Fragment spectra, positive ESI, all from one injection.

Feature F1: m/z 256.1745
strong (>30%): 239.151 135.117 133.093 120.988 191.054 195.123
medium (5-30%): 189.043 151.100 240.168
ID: Composition C10H26NO6+; not identified further. A better scan would help confirm this. RT 1.9 min.

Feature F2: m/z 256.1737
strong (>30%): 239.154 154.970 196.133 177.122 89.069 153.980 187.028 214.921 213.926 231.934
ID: Composition C10H26NO6+; not identified further. A better scan would help confirm this. Much of the strong signal is not assigned to this ion. RT 1.9 min.

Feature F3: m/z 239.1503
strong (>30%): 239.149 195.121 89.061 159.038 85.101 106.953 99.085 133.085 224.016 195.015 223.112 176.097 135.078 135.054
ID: Composition C10H23O6+; not identified further. A better scan would help confirm this. Much of the strong signal is not assigned to this ion. RT 1.9 min.

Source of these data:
Study organism: Homo sapiens
MS platform: maXis
Study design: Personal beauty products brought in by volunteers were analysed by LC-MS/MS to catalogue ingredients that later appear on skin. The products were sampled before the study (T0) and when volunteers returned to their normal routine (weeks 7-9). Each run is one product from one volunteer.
Method: UPLC-Q-TOF maXis positive mode
Material: personal beauty product
Dataset: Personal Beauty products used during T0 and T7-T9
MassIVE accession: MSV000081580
